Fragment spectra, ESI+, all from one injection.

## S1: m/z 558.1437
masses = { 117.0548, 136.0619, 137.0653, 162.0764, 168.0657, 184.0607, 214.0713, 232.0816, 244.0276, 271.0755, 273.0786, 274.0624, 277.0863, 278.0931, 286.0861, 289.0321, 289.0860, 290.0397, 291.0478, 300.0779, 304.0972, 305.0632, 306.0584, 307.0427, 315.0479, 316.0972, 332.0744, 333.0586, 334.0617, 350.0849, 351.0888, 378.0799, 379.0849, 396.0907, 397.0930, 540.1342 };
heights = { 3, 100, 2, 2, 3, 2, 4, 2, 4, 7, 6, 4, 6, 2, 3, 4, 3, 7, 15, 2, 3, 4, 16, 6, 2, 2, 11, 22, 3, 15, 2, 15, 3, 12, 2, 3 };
Losses from the precursor: C6H10O5 to 396.0907, C6H12O6 to 378.0799. Fragments with one fitting formula: 136.0619 C5H6N5+. Often a marker: 136.0619 (protonated adenine); isomers are possible. No confident formula. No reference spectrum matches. RT 4.3 min.

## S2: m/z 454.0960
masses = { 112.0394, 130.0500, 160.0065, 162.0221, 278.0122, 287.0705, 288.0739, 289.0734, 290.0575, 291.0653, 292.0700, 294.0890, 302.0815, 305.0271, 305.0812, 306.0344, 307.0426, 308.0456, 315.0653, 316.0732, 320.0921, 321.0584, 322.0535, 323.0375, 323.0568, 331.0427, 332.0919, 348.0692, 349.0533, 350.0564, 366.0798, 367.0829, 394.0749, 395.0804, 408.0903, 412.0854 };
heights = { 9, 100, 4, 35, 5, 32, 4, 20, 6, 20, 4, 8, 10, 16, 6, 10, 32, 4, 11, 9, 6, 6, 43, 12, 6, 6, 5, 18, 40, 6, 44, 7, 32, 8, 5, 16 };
C23H20NO7S+; most likely C23H19NO7S as [M+H]+. No structure assigned. RT 4.3 min.
Peak assignments: 112.0394: C5H6NO2+; 130.0500: C5H8NO3+; 160.0065: C5H6NO3S+; 162.0221: C5H8NO3S+; 278.0122: C12H8NO5S+ (loss of C11H12O2); 287.0705: C19H11O3+ (loss of C4H9NO4S); 291.0653: C18H11O4+ (loss of C5H9NO3S); 302.0815: C19H12NO3+ (loss of C4H8O4S); 305.0812: C19H13O4+ (loss of C4H7NO3S); 307.0426: C18H11O3S+ (loss of C5H9NO4); 315.0653: C20H11O4+ (loss of C3H9NO3S); 320.0921: C19H14NO4+ (loss of C4H6O3S); 321.0584: C19H13O3S+ (loss of C4H7NO4); 322.0535: C18H12NO3S+ (loss of C5H8O4); 323.0375: C18H11O4S+ (loss of C5H9NO3); 331.0427: C20H11O3S+ (loss of C3H9NO4); 332.0919: C20H14NO4+ (loss of C3H6O3S); 348.0692: C20H14NO3S+ (loss of C3H6O4); 349.0533: C20H13O4S+ (loss of C3H7NO3); 366.0798: C20H16NO4S+ (loss of C3H4O3); 394.0749: C21H16NO5S+ (loss of C2H4O2); 408.0903: C22H18NO5S+ (loss of CH2O2); 412.0854: C21H18NO6S+ (loss of C2H2O)

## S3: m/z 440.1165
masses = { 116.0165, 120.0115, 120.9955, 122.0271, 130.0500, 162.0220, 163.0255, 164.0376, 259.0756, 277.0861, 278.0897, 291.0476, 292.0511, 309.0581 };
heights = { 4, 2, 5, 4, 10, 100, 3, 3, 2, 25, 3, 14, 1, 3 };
Tentative composition C23H22NO6S+. RT 4.4 min.
Peak assignments: 120.9955: C3H5O3S+; 122.0271: C3H8NO2S+; 130.0500: C5H8NO3+; 162.0220: C5H8NO3S+; 277.0861: C18H13O3+ (loss of C5H9NO3S); 291.0476: C18H11O2S+ (loss of C5H11NO4)

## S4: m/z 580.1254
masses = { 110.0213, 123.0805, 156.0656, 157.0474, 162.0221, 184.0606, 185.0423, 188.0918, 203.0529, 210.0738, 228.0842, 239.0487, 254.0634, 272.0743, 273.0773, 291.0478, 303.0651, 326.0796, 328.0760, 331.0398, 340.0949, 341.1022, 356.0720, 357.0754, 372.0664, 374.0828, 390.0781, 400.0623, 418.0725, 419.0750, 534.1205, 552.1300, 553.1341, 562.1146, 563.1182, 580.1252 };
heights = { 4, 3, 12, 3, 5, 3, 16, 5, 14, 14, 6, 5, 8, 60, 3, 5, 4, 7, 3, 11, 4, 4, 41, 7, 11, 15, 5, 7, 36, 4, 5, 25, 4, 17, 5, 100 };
Losses from the precursor: H2O to 562.1146, CO to 552.1300, C6H10O5 to 418.0725, C6H12O6 to 400.0623. Fragments with one fitting formula: 156.0656 C7H10NO3+. Candidate ion formulas, none certain: C27H27NNaO10S+, score 0.42. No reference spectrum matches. RT 4.4 min.

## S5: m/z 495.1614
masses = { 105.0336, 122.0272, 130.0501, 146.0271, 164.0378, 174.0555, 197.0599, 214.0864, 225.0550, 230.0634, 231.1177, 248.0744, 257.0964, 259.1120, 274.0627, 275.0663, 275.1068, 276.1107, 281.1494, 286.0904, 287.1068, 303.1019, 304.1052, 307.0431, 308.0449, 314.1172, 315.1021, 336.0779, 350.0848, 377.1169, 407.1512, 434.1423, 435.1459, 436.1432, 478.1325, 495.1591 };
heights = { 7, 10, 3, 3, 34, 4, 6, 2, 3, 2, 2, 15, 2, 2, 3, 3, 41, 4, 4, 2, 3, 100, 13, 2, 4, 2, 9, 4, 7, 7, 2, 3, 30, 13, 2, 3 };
Candidate ion formulas, none certain: C23H31N2O6S2+, score 0.21. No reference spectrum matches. RT 4.3 min.

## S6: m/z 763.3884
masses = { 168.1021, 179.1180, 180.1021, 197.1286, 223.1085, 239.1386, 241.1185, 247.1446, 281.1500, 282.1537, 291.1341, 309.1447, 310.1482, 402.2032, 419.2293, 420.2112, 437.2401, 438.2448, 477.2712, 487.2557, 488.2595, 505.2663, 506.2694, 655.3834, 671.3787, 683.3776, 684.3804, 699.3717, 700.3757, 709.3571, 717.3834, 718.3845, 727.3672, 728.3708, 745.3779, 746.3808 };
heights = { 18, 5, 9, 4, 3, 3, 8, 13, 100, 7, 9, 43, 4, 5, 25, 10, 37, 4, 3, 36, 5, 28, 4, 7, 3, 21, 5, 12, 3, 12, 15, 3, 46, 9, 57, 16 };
Losses from the precursor: H2O to 745.3779, 2 H2O to 727.3672, CH2O2 to 717.3834, CH2O2 + H2O to 699.3717. Fragments with one fitting formula: 168.1021 C9H14NO2+. No confident formula. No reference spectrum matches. RT 4.3 min.

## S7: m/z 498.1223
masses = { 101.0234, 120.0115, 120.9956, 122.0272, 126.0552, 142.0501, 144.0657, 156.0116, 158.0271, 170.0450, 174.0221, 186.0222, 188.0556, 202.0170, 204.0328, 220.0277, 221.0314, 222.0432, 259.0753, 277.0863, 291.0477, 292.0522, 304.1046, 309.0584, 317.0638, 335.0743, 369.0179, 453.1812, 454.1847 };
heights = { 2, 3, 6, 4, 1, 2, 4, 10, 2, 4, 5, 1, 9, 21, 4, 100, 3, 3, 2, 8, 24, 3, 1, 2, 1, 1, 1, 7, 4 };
Candidate ion formulas, none certain: C25H24NO8S+, score 0.31. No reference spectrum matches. RT 4.3 min.

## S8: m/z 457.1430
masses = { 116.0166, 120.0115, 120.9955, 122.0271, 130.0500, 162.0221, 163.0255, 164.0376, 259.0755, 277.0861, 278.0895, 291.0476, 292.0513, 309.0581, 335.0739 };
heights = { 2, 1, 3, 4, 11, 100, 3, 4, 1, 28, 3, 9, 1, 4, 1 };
Candidate ion formulas, none certain: C23H25N2O6S+, score 0.88. If right, neutral C23H24N2O6S, [M+H]+. Under C23H25N2O6S+: assigned ions: 309.0581 C18H13O3S+, 291.0476 C18H11O2S+, 164.0376 C5H10NO3S+, 162.0221 C5H8NO3S+, 130.0500 C5H8NO3+. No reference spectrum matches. RT 4.4 min.

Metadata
Source: Streptomyces sp.
Instrument: Q Exactive
Study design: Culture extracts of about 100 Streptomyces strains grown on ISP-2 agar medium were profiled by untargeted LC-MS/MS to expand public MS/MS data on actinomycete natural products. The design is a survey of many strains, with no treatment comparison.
Sample metadata: time: 14 days; material: culture extract; medium: ISP-2 agar; extract: methanol; method: C18 reversed phase, positive mode DDA, Q Exactive
Data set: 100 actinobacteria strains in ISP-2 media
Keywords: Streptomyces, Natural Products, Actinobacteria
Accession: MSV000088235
